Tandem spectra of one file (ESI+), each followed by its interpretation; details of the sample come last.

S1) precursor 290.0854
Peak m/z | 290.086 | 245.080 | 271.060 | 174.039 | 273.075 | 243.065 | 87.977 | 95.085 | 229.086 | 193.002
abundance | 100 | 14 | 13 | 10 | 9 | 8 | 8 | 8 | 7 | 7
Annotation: Likely metal adduct ion. tR 0.4 min.

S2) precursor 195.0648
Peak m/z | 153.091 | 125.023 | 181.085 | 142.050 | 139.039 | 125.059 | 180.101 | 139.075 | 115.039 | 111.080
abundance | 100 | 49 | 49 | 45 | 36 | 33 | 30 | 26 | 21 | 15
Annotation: Likely formula C10H10O4 ([M+H]+, ion C10H11O4+). Some main peaks are unassigned, so the spectrum may be mixed. tR 0.6 min.

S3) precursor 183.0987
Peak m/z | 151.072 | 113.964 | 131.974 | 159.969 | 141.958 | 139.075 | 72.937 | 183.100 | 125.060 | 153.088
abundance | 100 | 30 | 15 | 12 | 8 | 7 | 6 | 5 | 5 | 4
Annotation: Ion formula probably C6H11N6O+. May be an in-source fragment. tR 0.4 min.

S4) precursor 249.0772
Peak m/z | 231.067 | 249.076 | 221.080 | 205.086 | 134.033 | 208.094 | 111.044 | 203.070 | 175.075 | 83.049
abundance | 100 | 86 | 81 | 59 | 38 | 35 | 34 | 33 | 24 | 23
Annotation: Ion formula C13H13O5+; adduct and structure open. tR 0.4 min.
Assigned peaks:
  83.049 = C5H7O+
  111.044 = C6H7O2+
  175.075 = C11H11O2+ (loss of C2H2O3)
  203.070 = C12H11O3+ (loss of CH2O2)
  205.086 = C12H13O3+ (loss of CO2)
  221.080 = C12H13O4+ (loss of CO)
  249.076 = C13H13O5+ precursor

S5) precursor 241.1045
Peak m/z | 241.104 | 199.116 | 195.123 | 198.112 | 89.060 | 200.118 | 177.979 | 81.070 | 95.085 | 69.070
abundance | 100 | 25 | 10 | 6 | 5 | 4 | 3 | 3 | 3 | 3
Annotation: Fragments with one fitting formula: 95.085 C7H11+, 89.060 C4H9O2+, 81.070 C6H9+, 69.070 C5H9+. tR 0.5 min.

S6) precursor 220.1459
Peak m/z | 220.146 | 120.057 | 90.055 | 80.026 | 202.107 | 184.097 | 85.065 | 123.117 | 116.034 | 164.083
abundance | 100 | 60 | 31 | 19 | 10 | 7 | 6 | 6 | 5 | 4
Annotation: Likely formula C11H22ClNO ([M+H]+, ion C11H23ClNO+). tR 0.6 min.
Assigned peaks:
  80.026 = C2H7ClN+
  85.065 = C5H9O+
  120.057 = C5H11ClN+
  123.117 = C9H15+ (loss of C2H8ClNO)
  164.083 = C7H15ClNO+ (loss of C4H8)
  220.146 = C11H23ClNO+ precursor
Structure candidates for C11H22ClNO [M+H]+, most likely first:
  18% CC1(C)CC(O)CC(C)(C)N1CCCl (in silico)
  82% other

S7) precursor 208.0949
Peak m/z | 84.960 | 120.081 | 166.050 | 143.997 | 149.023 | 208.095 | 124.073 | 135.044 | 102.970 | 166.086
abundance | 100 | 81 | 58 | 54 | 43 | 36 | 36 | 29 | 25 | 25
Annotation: Ion formula probably C9H15NNaO3+. This spectrum alone may not be enough to confirm it. Some main peaks are unassigned, so the spectrum may be mixed. tR 0.6 min.

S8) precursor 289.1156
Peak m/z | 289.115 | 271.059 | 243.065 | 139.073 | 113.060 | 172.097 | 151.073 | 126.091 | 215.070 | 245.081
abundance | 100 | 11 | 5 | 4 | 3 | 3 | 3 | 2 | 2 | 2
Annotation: Fragments with one fitting formula: 172.097 C8H14NO3+, 126.091 C7H12NO+, 113.060 C6H9O2+. tR 0.5 min.

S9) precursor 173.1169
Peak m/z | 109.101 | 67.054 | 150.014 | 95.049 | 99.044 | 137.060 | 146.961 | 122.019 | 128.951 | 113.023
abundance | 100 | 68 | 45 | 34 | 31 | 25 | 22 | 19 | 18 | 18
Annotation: Mass differences fit CH2O2 + H2O to 109.101. Fragments with one fitting formula: 109.101 C8H13+, 99.044 C5H7O2+, 67.054 C5H7+. tR 0.5 min.

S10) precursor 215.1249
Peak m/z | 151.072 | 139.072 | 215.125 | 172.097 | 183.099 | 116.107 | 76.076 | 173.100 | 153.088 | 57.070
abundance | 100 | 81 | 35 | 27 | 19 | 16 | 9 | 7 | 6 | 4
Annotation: [M+H]+ of C7H14N6O2; best candidate, uncertain: 2-N,4-N-bis(methoxymethyl)-1,3,5-triazine-2,4,6-triamine, COCNc1nc(N)nc(NCOC)n1. Likely class: Triazines. tR 0.4 min.
Assigned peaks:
  76.076 = C3H10NO+
  183.099 = C6H11N6O+ (loss of CH4O)
  215.125 = C7H15N6O2+ precursor
Structure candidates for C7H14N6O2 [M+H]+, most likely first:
  67% 2-N,4-N-bis(methoxymethyl)-1,3,5-triazine-2,4,6-triamine, COCNc1nc(N)nc(NCOC)n1
  10% 2-N,2-N-bis(methoxymethyl)-1,3,5-triazine-2,4,6-triamine, COCN(COC)c1nc(N)nc(N)n1
  23% other

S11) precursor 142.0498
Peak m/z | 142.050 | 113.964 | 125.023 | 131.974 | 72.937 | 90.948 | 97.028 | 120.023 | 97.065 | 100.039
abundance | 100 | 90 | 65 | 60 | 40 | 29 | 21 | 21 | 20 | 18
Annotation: Ion formula C6H8NO3+; adduct and structure open. This scan alone may not settle the call. tR 0.4 min.

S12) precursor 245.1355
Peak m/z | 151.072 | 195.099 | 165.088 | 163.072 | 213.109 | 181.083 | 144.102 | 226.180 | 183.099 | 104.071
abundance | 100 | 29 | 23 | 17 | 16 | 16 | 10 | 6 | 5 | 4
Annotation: Ion formula probably C8H17N6O3+. This scan alone may not settle the call. tR 0.6 min.
Assigned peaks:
  104.071 = C4H10NO2+
  163.072 = C6H7N6+ (loss of C2H10O3)
  165.088 = C6H9N6+ (loss of C2H8O3)
  181.083 = C6H9N6O+ (loss of C2H8O2)
  183.099 = C6H11N6O+ (loss of C2H6O2)
  195.099 = C7H11N6O+ (loss of CH6O2)
  213.109 = C7H13N6O2+ (loss of CH4O)
Structure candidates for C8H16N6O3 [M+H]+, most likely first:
  25% COCNc1nc(NCO)nc(NCOC)n1
  11% COCN(COC)c1nc(N)nc(NCO)n1
  64% other

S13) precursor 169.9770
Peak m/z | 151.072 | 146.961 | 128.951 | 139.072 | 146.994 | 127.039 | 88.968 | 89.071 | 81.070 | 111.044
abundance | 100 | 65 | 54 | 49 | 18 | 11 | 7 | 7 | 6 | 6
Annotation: Probably not a sample metabolite as such: iron adduct ion, FeC4H6N2O2+. This scan alone may not settle the call. tR 0.5 min.

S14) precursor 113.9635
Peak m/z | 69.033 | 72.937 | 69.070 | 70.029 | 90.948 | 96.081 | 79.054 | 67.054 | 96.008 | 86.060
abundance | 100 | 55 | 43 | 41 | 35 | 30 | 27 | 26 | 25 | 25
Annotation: No annotation. tR 0.5 min.

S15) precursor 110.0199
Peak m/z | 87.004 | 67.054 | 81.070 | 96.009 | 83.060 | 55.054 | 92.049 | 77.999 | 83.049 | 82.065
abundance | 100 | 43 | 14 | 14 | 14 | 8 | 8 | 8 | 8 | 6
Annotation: Not annotated. tR 0.4 min.

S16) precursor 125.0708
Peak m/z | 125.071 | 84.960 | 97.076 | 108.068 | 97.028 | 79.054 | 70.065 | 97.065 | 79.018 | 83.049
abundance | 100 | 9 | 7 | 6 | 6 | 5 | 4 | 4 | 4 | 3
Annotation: Likely formula C6H8N2O ([M+H]+, ion C6H9N2O+). tR 0.6 min.
Assigned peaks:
  70.065 = C4H8N+ (loss of C2HNO)
  79.018 = C5H3O+ (loss of CH6N2)
  83.049 = C5H7O+ (loss of CH2N2)
  97.076 = C5H9N2+ (loss of CO)
  108.068 = C6H8N2+•
  125.071 = C6H9N2O+ precursor

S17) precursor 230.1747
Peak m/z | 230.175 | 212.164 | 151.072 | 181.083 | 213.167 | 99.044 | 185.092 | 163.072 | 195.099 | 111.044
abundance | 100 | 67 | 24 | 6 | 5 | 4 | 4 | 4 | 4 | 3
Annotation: Likely formula C12H23NO3 ([M+H]+, ion C12H24NO3+). tR 0.5 min.
Assigned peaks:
  99.044 = C5H7O2+
  111.044 = C6H7O2+
  212.164 = C12H22NO2+ (loss of H2O)
  230.175 = C12H24NO3+ precursor

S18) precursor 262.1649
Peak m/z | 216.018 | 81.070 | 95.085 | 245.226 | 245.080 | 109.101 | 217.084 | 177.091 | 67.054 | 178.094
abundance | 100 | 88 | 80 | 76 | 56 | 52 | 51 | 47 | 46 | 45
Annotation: Ion formula probably C12H24NO5+. This scan alone may not settle the call. tR 0.5 min.
Assigned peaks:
  67.054 = C5H7+
  81.070 = C6H9+
  95.085 = C7H11+
  109.101 = C8H13+
  177.091 = C11H13O2+ (loss of CH11NO3)

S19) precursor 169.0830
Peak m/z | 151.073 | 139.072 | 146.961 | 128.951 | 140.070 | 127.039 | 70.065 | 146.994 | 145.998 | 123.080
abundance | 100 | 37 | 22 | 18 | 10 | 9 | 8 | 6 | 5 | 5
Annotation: Ion formula probably C5H9N6O+. Another ion of the same compound would help confirm this. tR 0.5 min.

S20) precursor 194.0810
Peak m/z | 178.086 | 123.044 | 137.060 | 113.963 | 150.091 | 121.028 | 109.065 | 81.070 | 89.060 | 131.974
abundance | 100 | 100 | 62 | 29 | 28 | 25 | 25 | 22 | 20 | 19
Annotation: Ion formula C10H12NO3+; adduct and structure open. This scan alone may not settle the call. tR 0.6 min.
Assigned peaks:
  81.070 = C6H9+
  89.060 = C4H9O2+
  109.065 = C7H9O+ (loss of C3H3NO2)
  121.028 = C7H5O2+ (loss of C3H7NO)
  123.044 = C7H7O2+ (loss of C3H5NO)
  137.060 = C8H9O2+ (loss of C2H3NO)
  150.091 = C9H12NO+ (loss of CO2)

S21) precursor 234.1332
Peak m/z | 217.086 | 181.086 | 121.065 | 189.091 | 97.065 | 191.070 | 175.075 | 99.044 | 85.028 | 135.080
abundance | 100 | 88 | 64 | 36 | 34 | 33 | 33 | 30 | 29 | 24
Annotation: Likely formula C10H16O5 ([M+NH4]+, ion C10H20NO5+). tR 0.5 min.
Assigned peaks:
  85.028 = C4H5O2+
  97.065 = C6H9O+
  99.044 = C5H7O2+
  121.065 = C8H9O+
  135.080 = C9H11O+ (loss of CH9NO4)
  181.086 = C10H13O3+ (loss of 2 H2O + NH3)

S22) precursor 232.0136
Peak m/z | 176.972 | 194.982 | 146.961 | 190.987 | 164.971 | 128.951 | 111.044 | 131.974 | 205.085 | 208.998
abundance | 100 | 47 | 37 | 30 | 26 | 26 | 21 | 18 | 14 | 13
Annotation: Likely inorganic or metal-containing ion. tR 0.4 min.

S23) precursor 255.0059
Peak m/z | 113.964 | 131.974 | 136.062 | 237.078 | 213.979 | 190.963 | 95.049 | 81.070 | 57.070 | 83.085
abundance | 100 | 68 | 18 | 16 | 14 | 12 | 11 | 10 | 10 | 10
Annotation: Probably not a sample metabolite as such: iron adduct ion, FeC8H11N2O4+. tR 0.4 min.

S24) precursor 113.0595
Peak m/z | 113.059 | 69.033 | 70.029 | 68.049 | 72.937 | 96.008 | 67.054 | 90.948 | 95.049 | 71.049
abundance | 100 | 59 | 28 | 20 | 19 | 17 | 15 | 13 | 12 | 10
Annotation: Ion formula C6H9O2+; adduct and structure open. tR 0.4 min.

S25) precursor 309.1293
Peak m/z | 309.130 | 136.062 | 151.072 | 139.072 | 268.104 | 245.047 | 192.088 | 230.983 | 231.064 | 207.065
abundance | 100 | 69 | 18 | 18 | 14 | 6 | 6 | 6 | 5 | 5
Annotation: Likely formula C12H16N6O4 ([M+H]+, ion C12H17N6O4+). This scan alone may not settle the call. tR 0.4 min.
Assigned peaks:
  136.062 = C5H6N5+
  192.088 = C8H10N5O+
  268.104 = C10H14N5O4+ (loss of C2H3N)
  309.130 = C12H17N6O4+ precursor
Structure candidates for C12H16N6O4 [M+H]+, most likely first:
  22% NECA, CCNC(=O)C1OC(n2cnc3c(N)ncnc32)C(O)C1O
  78% other

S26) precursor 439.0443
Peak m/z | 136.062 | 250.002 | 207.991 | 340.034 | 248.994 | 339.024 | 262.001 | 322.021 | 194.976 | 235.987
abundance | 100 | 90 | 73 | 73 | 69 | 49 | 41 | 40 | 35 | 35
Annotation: Fragments with one fitting formula: 136.062 C5H6N5+. tR 0.4 min.

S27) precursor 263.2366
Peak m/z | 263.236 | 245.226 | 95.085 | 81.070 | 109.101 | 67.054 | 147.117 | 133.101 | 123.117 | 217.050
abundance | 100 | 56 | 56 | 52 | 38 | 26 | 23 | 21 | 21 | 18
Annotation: Ion formula C18H31O+; adduct and structure open. Likely class: Fatty Acyls. tR 0.4 min.
Assigned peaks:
  67.054 = C5H7+
  81.070 = C6H9+
  95.085 = C7H11+
  109.101 = C8H13+
  123.117 = C9H15+
  133.101 = C10H13+
  147.117 = C11H15+
  245.226 = C18H29+ (loss of H2O)
  263.236 = C18H31O+ precursor

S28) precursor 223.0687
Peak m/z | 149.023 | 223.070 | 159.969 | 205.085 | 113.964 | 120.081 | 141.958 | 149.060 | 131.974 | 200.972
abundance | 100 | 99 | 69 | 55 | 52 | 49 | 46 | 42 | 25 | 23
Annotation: Unknown. tR 0.6 min.

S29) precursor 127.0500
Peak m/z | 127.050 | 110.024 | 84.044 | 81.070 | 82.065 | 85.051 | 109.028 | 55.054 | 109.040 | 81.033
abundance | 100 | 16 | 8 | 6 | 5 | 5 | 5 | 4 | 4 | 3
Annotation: Likely formula C5H6N2O2 ([M+H]+, ion C5H7N2O2+). tR 0.5 min.

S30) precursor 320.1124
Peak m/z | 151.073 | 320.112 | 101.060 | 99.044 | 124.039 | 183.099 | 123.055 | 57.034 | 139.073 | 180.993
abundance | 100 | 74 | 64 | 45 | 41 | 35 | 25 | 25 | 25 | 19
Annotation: Ion formula C16H18NO6+; adduct and structure open. This scan alone may not settle the call. tR 0.5 min.

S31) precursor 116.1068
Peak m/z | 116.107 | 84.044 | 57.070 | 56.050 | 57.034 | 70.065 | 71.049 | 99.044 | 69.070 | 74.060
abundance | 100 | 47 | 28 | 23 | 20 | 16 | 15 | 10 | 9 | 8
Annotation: Ion formula C6H14NO+; adduct and structure open. tR 0.5 min.
Assigned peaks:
  56.050 = C3H6N+ (loss of C3H8O)
  57.034 = C3H5O+ (loss of C3H9N)
  57.070 = C4H9+ (loss of C2H5NO)
  69.070 = C5H9+ (loss of CH5NO)
  70.065 = C4H8N+ (loss of C2H6O)
  71.049 = C4H7O+ (loss of C2H7N)
  74.060 = C3H8NO+ (loss of C3H6)
  116.107 = C6H14NO+ precursor

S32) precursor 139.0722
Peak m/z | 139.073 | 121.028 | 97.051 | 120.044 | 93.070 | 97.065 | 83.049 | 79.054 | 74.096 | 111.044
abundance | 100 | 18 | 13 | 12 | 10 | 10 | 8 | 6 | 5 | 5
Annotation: Ion formula C4H7N6+; adduct and structure open. This scan alone may not settle the call. tR 0.5 min.

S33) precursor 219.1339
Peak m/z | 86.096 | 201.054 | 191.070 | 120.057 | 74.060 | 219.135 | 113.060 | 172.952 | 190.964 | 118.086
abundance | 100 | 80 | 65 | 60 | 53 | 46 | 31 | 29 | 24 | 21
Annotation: Ion formula probably C9H19N2O4+. tR 0.4 min.

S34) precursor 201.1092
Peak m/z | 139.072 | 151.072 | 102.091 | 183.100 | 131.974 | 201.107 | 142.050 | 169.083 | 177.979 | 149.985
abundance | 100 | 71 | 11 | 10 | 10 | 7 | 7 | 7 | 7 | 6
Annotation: Likely formula C6H12N6O2 ([M+H]+, ion C6H13N6O2+). This scan alone may not settle the call. tR 0.4 min.
Structure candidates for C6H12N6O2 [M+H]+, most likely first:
  17% COCNc1nc(N)nc(NCO)n1
  83% other

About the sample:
Source: Alternaria
Instrument: Q Exactive
Method: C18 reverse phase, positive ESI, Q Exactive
Extract: ethyl acetate
Material: fungal culture extract
Time: 3 weeks
Study: Chemical and Genetic Fungal Diversity
